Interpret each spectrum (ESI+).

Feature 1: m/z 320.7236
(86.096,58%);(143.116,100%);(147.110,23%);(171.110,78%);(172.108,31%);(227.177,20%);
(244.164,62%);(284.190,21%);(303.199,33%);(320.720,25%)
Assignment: By mass alone: 86.096 C5H12N+. RT 147 s.

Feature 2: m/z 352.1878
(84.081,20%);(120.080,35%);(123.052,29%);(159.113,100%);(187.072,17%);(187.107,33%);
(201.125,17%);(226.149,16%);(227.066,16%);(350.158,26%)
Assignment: Best ion formula, uncertain: C17H26N3O5+. A better scan would help confirm this. RT 147 s.

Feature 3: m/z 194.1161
(86.095,4%) "C5H12N+ (loss of C6H4O2)";(98.976,4%);(109.100,3%);(120.080,100%) "C8H10N+ (loss of C3H6O2)";(129.102,7%);(132.950,4%);
(135.045,7%);(135.080,6%) "C9H11O+ (loss of C2H5NO)";(192.128,6%);(194.118,71%) "C11H16NO2+ (precursor)"
Assignment: C11H16NO2+; most likely C11H15NO2 as [M+H]+. No structure assigned. A better scan would help confirm this. (p = 0.85). RT 148 s.

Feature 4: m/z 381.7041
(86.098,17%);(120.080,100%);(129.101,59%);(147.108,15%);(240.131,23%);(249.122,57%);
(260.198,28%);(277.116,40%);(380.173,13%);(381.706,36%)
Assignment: By mass alone: 120.080 C8H10N+. RT 149 s.

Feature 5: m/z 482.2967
(86.098,66%);(136.076,39%) "C8H10NO+";(139.088,20%);(155.081,26%) "C7H11N2O2+";(187.141,21%);(199.181,30%) "C11H23N2O+";
(227.168,28%);(231.096,21%) "C9H15N2O5+";(480.278,22%);(482.298,100%) "C23H40N5O6+ (precursor)"
Assignment: C23H40N5O6+; most likely C23H39N5O6 as [M+H]+. No structure assigned. A better scan would help confirm this. (p = 0.91). RT 149 s.

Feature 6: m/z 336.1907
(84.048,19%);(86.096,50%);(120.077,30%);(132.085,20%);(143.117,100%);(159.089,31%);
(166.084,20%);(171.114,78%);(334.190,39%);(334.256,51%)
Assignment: Best ion formula, uncertain: C17H26N3O4+. RT 149 s.

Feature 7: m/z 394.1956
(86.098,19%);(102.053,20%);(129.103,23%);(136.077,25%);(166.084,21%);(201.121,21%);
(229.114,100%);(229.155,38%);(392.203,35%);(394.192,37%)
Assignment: Best ion formula, uncertain: C19H28N3O6+. A better scan would help confirm this. RT 150 s.

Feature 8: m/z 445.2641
(86.097,77%) "C5H12N+";(120.079,39%);(136.073,30%);(185.126,30%);(203.134,28%);(215.138,51%) "C10H19N2O3+";
(243.133,92%) "C11H19N2O4+";(247.136,23%);(443.290,24%);(445.260,100%) "C20H37N4O7+ (precursor)"
Assignment: C20H37N4O7+; most likely C20H36N4O7 as [M+H]+. No structure assigned. A better scan would help confirm this. (p = 0.91). RT 150 s.

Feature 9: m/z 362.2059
(86.098,18%);(116.070,35%) "C5H10NO2+";(117.072,9%);(120.080,82%) "C8H10N+";(229.154,10%) "C11H21N2O3+ (loss of C8H7NO)";(230.118,10%) "C14H16NO2+ (loss of C5H12N2O2)";
(247.142,84%) "C14H19N2O2+ (loss of C5H9NO2)";(263.138,25%) "C14H19N2O3+ (loss of C5H9NO)";(360.190,14%);(362.205,100%) "C19H28N3O4+ (precursor)"
Assignment: Tentatively Val-Phe-Pro, CC(C)C(N)C(=O)NC(Cc1ccccc1)C(=O)N1CCCC1C(=O)O or a related isomer (C19H27N3O4, [M+H]+). (p = 0.51). RT 152 s.

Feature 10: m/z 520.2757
(84.082,25%) "C5H10N+";(86.097,24%) "C5H12N+";(120.081,28%) "C8H10N+";(129.100,41%);(130.049,16%) "C5H8NO3+";(203.101,100%) "C8H15N2O4+";
(350.164,25%) "C12H24N5O7+ (loss of C13H14)";(517.283,27%);(518.276,22%);(520.281,44%)
Assignment: C25H38N5O7+; most likely C25H37N5O7 as [M+H]+. No structure assigned. A better scan would help confirm this. (p = 0.93). RT 153 s.

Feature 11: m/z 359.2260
(86.097,33%);(116.069,40%);(120.081,100%) "C8H10N+";(200.137,25%) "C9H18N3O2+ (loss of C7H13NO3)";(228.135,16%);(230.118,16%) "C14H16NO2+ (loss of C2H15N3O3)";
(247.142,90%) "C14H19N2O2+ (loss of C2H12N2O3)";(263.138,64%) "C14H19N2O3+ (loss of C2H12N2O2)";(345.177,13%);(359.231,19%) "C16H31N4O5+ (precursor)"
Assignment: Best ion formula, uncertain: C16H31N4O5+. (p = 0.59). RT 153 s.

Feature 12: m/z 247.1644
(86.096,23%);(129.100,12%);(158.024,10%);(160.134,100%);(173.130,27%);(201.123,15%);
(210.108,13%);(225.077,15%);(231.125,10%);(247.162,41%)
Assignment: C11H23N2O4+; most likely C11H22N2O4 as [M+H]+. No structure assigned. RT 156 s.

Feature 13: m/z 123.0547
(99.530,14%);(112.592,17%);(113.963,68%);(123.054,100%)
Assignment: Best ion formula, uncertain: C6H7N2O+. A better scan would help confirm this. RT 157 s.

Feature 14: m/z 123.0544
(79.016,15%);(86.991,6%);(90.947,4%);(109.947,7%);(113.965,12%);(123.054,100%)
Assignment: Best ion formula, uncertain: C6H7N2O+. RT 158 s.

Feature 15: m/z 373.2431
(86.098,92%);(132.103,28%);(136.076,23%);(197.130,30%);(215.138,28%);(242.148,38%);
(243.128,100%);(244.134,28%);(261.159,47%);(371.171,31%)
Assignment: Composition C17H33N4O5+; not identified further. A better scan would help confirm this. RT 159 s.

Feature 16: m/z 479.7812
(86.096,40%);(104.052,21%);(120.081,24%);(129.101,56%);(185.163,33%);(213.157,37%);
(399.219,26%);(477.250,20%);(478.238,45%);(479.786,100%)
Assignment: By mass alone: 120.081 C8H10N+, 86.096 C5H12N+. RT 160 s.

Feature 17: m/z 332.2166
(86.094,27%);(120.086,12%);(143.119,23%);(173.128,100%) "C8H17N2O2+ (loss of C7H13NO3)";(174.134,12%);(201.122,95%) "C9H17N2O3+ (loss of C6H13NO2)";
(210.111,16%);(244.162,22%);(295.197,19%);(332.215,67%) "C15H30N3O5+ (precursor)"
Assignment: Best ion formula, uncertain: C15H30N3O5+. (p = 0.57). RT 161 s.
Chance of each structure for C15H29N3O5 [M+H]+: Ser-Leu-Leu, CC(C)CC(NC(=O)C(CC(C)C)NC(=O)C(N)CO)C(=O)O, p=0.14 | Ser-Ile-Leu, CCC(C)C(NC(=O)C(N)CO)C(=O)NC(CC(C)C)C(=O)O, p=0.09 | Thr-Val-Leu, CC(C)CC(NC(=O)C(NC(=O)C(N)C(C)O)C(C)C)C(=O)O, p=0.09 | Ser-Leu-Ile, CCC(C)C(NC(=O)C(CC(C)C)NC(=O)C(N)CO)C(=O)O, p=0.06 | Ser-Ile-Ile, CCC(C)C(NC(=O)C(NC(=O)C(N)CO)C(C)CC)C(=O)O, p=0.06 | other, p=0.56

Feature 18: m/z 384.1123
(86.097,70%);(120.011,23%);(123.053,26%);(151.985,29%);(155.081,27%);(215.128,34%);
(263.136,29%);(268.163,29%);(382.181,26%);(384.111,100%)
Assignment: By mass alone: 86.097 C5H12N+. RT 161 s.

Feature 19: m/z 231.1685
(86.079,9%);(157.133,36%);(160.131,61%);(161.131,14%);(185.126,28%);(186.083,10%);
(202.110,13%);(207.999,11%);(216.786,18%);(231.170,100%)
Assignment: Composition C11H23N2O3+; not identified further. A better scan would help confirm this. RT 162 s.

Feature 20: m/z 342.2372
(86.096,22%) "C5H12N+";(116.070,5%) "C5H10NO2+";(120.083,5%);(183.146,14%);(185.161,7%);(211.144,14%) "C11H19N2O2+ (loss of C6H13NO2)";
(213.159,19%) "C11H21N2O2+ (loss of C6H11NO2)";(229.152,65%) "C11H21N2O3+ (loss of C6H11NO)";(230.157,11%);(342.237,100%) "C17H32N3O4+ (precursor)"
Assignment: Tentatively diprotin A, CCC(C)C(N)C(=O)N1CCCC1C(=O)NC(C(=O)O)C(C)CC or a related isomer (C17H31N3O4, [M+H]+). Likely class: Carboxylic acids and derivatives. (p = 0.59). RT 163 s.
Chance of each structure for C17H31N3O4 [M+H]+: diprotin A, CCC(C)C(N)C(=O)N1CCCC1C(=O)NC(C(=O)O)C(C)CC, p=0.15 | other, p=0.85

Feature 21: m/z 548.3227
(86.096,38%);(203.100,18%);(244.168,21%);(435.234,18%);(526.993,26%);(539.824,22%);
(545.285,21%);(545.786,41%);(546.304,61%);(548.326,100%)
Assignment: Best ion formula, uncertain: C27H50NO8S+. The call may need more than this one scan. RT 164 s.

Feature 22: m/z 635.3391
(86.096,28%) "C5H12N+";(120.078,30%);(129.103,25%) "C6H13N2O+";(130.051,24%);(314.168,100%);(632.328,50%);
(632.356,45%);(632.860,26%);(633.315,42%);(635.336,83%) "C30H47N6O9+ (precursor)"
Assignment: Best ion formula, uncertain: C30H47N6O9+. A better scan would help confirm this. (p = 0.73). RT 164 s.

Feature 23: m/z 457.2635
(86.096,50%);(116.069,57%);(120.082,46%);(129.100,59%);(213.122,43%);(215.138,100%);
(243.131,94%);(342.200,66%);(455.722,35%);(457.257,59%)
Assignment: By mass alone: 116.069 C5H10NO2+, 86.096 C5H12N+. RT 165 s.

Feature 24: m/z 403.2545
(86.096,58%) "C5H12N+";(87.099,25%);(110.071,23%) "C5H8N3+";(120.079,27%) "C8H10N+";(132.100,35%);(143.117,100%) "C7H15N2O+";
(159.076,25%) "C6H11N2O3+";(187.143,25%) "C9H19N2O2+";(233.149,77%) "C10H21N2O4+ (loss of C8H14N2O2)";(272.160,26%) "C12H22N3O4+ (loss of C6H13NO2)"
Assignment: Best ion formula, uncertain: C18H35N4O6+. (p = 0.58). RT 166 s.
Chance of each structure for C18H34N4O6 [M+H]+: CC(C)CC(N)C(=O)NCC(=O)NC(C(=O)NC(CC(C)C)C(=O)O)C(C)O, p=0.09 | CCC(C)C(NC(=O)C(NC(=O)C(NC(=O)CN)C(C)CC)C(C)O)C(=O)O (in silico), p=0.05 | other, p=0.86

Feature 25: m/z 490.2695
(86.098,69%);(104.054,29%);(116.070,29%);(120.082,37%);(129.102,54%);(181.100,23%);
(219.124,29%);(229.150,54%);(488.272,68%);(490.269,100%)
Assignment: By mass alone: 116.070 C5H10NO2+. RT 166 s.

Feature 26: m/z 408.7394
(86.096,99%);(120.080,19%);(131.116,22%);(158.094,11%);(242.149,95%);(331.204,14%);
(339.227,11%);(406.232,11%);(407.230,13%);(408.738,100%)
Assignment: By mass alone: 120.080 C8H10N+, 86.096 C5H12N+. RT 167 s.

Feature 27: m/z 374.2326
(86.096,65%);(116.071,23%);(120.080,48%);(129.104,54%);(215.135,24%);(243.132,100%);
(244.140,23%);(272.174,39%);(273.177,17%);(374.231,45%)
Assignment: Best ion formula, uncertain: C22H32NO4+. Some main peaks are unassigned, so the spectrum may be mixed. RT 167 s.

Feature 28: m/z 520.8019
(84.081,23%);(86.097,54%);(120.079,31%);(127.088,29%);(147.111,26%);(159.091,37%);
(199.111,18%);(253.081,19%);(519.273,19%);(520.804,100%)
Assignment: By mass alone: 147.111 C6H15N2O2+, 86.097 C5H12N+, 84.081 C5H10N+. RT 167 s.

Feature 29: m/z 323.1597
(84.079,16%) "C5H10N+";(86.096,20%) "C5H12N+";(124.079,22%);(136.076,16%) "C8H10NO+ (loss of C8H13NO4)";(151.112,16%) "C10H15O+ (loss of C6H8N2O4)";(164.069,100%) "C9H10NO2+ (loss of C7H13NO3)";
(166.091,10%);(171.110,25%);(182.080,95%) "C9H12NO3+ (loss of C7H11NO2)";(183.085,21%)
Assignment: C16H23N2O5+; most likely C16H22N2O5 as [M+H]+. No structure assigned. (p = 0.83). RT 167 s.

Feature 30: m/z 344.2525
(86.096,27%) "C5H12N+";(185.163,35%) "C10H21N2O+ (loss of C7H13NO3)";(211.142,20%) "C11H19N2O2+ (loss of C6H15NO2)";(213.159,100%) "C11H21N2O2+ (loss of C6H13NO2)";(227.172,14%);(231.170,7%) "C11H23N2O3+ (loss of C6H11NO)";
(245.184,13%) "C12H25N2O3+ (loss of C5H9NO)";(261.148,19%);(342.235,22%);(344.253,42%) "C17H34N3O4+ (precursor)"
Assignment: C17H34N3O4+; most likely C17H33N3O4 as [M+H]+. No structure assigned. A better scan would help confirm this. (p = 0.73). RT 169 s.
Chance of each structure for C17H33N3O4 [M+H]+: Val-Ile-Ile, CCC(C)C(NC(=O)C(NC(=O)C(N)C(C)C)C(C)CC)C(=O)O, p=0.25 | Val-Ile-Leu, CCC(C)C(NC(=O)C(N)C(C)C)C(=O)NC(CC(C)C)C(=O)O, p=0.05 | Ile-Val-Ile, CCC(C)C(N)C(=O)NC(C(=O)NC(C(=O)O)C(C)CC)C(C)C, p=0.03 | Ile-Val-Leu, CCC(C)C(N)C(=O)NC(C(=O)NC(CC(C)C)C(=O)O)C(C)C, p=0.03 | Leu-Val-Ile, CCC(C)C(NC(=O)C(NC(=O)C(N)CC(C)C)C(C)C)C(=O)O, p=0.03 | other, p=0.61

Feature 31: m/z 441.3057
(86.096,25%) "C5H12N+";(116.070,17%) "C5H10NO2+";(120.079,29%);(185.163,16%) "C10H21N2O+";(195.148,23%) "C11H19N2O+";(199.179,15%) "C11H23N2O+";
(213.161,15%) "C16H21+";(229.153,26%) "C11H21N2O3+";(326.242,38%) "C17H32N3O3+ (loss of C5H9NO2)";(441.307,100%) "C22H41N4O5+ (precursor)"
Assignment: C22H41N4O5+; most likely C22H40N4O5 as [M+H]+. No structure assigned. A better scan would help confirm this. (p = 0.90). RT 169 s.

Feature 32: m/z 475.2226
(84.081,7%) "C5H10N+";(86.096,26%) "C5H12N+";(129.102,9%) "C6H13N2O+";(143.083,7%);(219.077,9%);(229.153,100%) "C11H21N2O3+";
(247.106,7%) "C13H15N2O3+";(472.309,7%);(473.273,10%);(475.221,27%) "C20H35N4O7S+ (precursor)"
Assignment: C20H35N4O7S+; most likely C20H34N4O7S as [M+H]+. No structure assigned. A better scan would help confirm this. (p = 0.92). RT 170 s.
Chance of each structure for C20H34N4O7S [M+H]+: CCC(C)C(NC(=O)C1CCCN1C(=O)C(CCSC)NC(=O)C(N)CC(=O)O)C(=O)O (in silico), p=0.08 | CSCCC(NC(=O)C(N)CC(=O)O)C(=O)N1CCCC1C(=O)NC(CC(C)C)C(=O)O (in silico), p=0.03 | other, p=0.89

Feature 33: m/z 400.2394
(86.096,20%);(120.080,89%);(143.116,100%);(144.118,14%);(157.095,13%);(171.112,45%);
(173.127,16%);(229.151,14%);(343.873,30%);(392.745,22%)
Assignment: By mass alone: 86.096 C5H12N+. RT 172 s.

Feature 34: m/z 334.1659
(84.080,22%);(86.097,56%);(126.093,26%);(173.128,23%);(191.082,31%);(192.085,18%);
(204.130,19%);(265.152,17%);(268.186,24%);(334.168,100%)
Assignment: Composition C15H28NO5S+; not identified further. A better scan would help confirm this. RT 173 s.

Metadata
Sample origin: Mus musculus
Acquired on: maXis
Preparation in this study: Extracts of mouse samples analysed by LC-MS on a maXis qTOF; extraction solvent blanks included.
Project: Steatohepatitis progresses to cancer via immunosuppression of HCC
Tags: HCC, NAFLD, NASH
MassIVE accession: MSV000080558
